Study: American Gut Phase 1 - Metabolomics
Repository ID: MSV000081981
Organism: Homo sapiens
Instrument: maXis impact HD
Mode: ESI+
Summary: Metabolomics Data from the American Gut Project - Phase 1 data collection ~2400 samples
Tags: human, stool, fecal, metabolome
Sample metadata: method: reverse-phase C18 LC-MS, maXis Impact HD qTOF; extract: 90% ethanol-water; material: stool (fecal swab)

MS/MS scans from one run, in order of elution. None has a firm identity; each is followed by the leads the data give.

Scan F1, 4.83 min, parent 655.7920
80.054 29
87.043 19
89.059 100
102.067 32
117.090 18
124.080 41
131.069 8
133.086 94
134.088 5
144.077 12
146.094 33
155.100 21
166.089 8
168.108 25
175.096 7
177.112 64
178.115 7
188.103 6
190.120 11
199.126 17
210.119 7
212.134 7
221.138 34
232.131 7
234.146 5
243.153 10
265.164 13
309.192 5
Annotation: By mass alone: 89.059 C4H9O2+, 87.043 C4H7O2+. Commonly read as 89.059 (polyethylene glycol unit), though other structures fit.

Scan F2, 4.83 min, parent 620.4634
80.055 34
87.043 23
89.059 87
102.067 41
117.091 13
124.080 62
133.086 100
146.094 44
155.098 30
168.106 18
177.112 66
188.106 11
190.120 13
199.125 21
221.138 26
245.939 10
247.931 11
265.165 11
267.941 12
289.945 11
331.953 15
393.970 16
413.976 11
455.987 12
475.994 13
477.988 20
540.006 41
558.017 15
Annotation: By mass alone: 89.059 C4H9O2+, 87.043 C4H7O2+. Commonly read as 89.059 (polyethylene glycol unit), though other structures fit. Candidate ion formulas, none certain: C33H67NO7P+ 0.23.

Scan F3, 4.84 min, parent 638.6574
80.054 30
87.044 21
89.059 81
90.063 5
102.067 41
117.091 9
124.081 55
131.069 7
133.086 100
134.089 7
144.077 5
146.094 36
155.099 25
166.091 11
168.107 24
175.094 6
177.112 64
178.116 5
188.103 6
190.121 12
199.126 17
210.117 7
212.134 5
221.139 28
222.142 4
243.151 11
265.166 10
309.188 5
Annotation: By mass alone: 89.059 C4H9O2+, 87.044 C4H7O2+. Commonly read as 89.059 (polyethylene glycol unit), though other structures fit.

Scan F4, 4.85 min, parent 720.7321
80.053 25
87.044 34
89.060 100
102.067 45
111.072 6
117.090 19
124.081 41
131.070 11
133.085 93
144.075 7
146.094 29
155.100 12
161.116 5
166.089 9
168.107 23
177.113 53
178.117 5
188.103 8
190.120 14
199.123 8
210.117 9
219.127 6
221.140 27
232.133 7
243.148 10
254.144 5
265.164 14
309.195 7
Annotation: By mass alone: 89.060 C4H9O2+, 87.044 C4H7O2+. Commonly read as 89.060 (polyethylene glycol unit), though other structures fit.

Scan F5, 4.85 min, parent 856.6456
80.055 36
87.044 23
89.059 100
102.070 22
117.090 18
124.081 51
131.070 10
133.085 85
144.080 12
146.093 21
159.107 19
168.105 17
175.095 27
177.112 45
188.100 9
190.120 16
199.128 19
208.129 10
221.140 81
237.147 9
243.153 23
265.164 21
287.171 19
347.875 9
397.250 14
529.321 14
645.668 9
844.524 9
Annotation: By mass alone: 144.080 C10H10N+, 89.059 C4H9O2+, 87.044 C4H7O2+. Commonly read as 89.059 (polyethylene glycol unit), though other structures fit.

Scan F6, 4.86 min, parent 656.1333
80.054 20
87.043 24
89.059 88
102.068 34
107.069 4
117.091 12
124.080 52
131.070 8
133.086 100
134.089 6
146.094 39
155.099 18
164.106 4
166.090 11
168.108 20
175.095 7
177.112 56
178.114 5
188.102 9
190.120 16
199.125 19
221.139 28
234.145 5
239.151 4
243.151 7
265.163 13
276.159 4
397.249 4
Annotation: By mass alone: 89.059 C4H9O2+, 87.043 C4H7O2+. Commonly read as 89.059 (polyethylene glycol unit), though other structures fit.

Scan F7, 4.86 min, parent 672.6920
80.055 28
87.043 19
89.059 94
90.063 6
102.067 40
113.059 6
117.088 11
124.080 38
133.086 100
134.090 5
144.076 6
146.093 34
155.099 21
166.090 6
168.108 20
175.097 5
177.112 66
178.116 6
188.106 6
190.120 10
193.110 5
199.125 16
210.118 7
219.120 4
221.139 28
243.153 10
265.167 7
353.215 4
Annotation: By mass alone: 89.059 C4H9O2+, 87.043 C4H7O2+. Commonly read as 89.059 (polyethylene glycol unit), though other structures fit.

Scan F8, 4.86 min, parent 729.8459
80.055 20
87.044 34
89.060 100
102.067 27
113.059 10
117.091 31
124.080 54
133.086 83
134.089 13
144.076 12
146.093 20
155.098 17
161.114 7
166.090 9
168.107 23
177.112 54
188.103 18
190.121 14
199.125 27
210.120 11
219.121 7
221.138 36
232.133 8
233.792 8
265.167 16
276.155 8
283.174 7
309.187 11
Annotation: By mass alone: 144.076 C5H10N3O2+, 89.060 C4H9O2+, 87.044 C4H7O2+. Commonly read as 89.060 (polyethylene glycol unit), though other structures fit.

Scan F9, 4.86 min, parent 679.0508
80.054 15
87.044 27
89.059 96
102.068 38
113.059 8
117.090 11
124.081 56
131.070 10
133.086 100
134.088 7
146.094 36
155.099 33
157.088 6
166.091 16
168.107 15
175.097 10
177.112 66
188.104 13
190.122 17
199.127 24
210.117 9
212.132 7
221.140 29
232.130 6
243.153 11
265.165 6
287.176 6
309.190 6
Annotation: By mass alone: 89.059 C4H9O2+, 87.044 C4H7O2+. Commonly read as 89.059 (polyethylene glycol unit), though other structures fit.

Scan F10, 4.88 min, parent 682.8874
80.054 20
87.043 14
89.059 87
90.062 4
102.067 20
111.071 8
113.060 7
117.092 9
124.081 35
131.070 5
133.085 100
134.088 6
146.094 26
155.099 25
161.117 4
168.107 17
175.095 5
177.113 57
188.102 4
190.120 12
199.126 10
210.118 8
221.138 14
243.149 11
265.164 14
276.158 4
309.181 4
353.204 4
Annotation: By mass alone: 131.070 C6H11O3+, 117.092 C6H13O2+, 113.060 C6H9O2+, 89.059 C4H9O2+, 87.043 C4H7O2+. Commonly read as 89.059 (polyethylene glycol unit), though other structures fit.

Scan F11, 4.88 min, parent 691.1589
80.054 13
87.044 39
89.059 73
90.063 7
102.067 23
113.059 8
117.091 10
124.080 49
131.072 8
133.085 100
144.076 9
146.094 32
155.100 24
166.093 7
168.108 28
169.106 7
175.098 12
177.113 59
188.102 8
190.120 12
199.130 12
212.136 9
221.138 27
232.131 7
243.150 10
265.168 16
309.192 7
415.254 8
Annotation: By mass alone: 144.076 C5H10N3O2+, 89.059 C4H9O2+, 87.044 C4H7O2+. Commonly read as 89.059 (polyethylene glycol unit), though other structures fit.

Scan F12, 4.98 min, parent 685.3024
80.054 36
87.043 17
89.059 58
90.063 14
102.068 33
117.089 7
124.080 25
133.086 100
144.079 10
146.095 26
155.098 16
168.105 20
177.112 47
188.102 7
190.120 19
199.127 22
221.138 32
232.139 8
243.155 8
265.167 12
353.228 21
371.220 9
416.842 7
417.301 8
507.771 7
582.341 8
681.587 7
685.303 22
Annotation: By mass alone: 89.059 C4H9O2+. Commonly read as 89.059 (polyethylene glycol unit), though other structures fit.

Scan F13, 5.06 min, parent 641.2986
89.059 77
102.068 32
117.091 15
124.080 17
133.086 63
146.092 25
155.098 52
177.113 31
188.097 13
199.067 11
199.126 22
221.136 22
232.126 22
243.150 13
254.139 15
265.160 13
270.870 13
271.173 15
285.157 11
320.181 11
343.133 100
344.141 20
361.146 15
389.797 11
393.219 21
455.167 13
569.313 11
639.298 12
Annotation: By mass alone: 146.092 C5H12N3O2+, 117.091 C6H13O2+, 89.059 C4H9O2+. Commonly read as 89.059 (polyethylene glycol unit), though other structures fit.

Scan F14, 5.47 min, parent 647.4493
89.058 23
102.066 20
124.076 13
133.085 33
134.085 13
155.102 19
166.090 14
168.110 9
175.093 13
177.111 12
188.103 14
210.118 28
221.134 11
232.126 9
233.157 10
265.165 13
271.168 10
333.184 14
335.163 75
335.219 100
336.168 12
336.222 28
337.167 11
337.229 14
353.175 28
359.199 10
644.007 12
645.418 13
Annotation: Ion formula C36H64NaO8+; adduct and structure open. A better scan would help confirm this.

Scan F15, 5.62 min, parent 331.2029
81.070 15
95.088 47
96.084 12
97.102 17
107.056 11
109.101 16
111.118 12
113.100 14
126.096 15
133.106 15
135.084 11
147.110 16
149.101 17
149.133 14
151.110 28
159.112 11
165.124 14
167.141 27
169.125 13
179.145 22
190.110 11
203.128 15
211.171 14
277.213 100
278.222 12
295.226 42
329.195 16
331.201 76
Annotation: Mass differences fit HCl to 295.226. By mass alone: 149.133 C11H17+, 109.101 C8H13+, 81.070 C6H9+.

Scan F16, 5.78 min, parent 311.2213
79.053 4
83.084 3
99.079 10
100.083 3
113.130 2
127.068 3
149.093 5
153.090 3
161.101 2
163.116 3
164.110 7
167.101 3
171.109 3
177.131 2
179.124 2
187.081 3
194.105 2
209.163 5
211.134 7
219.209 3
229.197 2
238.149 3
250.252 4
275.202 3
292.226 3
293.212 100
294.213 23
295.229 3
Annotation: A weak lead: FA 18:3;O2, C18H30O4, [M+H]+.
Peak formulas, by exact mass: 211.134 C12H19O3+ (loss of C6H12O); 293.212 C18H29O3+ (loss of H2O)

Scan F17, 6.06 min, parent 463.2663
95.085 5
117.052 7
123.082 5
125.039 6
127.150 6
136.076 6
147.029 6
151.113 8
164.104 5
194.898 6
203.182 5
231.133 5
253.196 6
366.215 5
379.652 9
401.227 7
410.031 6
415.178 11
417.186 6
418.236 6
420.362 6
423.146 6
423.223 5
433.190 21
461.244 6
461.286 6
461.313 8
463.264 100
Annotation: By mass alone: 136.076 C8H10NO+, 95.085 C7H11+. Commonly read as 136.076 (tyrosine immonium), though other structures fit.

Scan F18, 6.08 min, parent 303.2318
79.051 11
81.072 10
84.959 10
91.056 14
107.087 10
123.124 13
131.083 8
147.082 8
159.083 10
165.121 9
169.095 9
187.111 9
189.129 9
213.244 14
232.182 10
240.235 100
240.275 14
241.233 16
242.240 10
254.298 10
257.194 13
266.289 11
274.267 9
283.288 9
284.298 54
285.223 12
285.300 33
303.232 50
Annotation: Tentative composition C20H31O2+.

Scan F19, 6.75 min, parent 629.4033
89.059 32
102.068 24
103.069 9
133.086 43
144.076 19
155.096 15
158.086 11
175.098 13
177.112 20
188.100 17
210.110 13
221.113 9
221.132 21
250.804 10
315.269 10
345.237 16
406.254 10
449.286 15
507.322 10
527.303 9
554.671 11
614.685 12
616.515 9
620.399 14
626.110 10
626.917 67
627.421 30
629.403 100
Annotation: By mass alone: 144.076 C5H10N3O2+, 89.059 C4H9O2+. Commonly read as 89.059 (polyethylene glycol unit), though other structures fit.
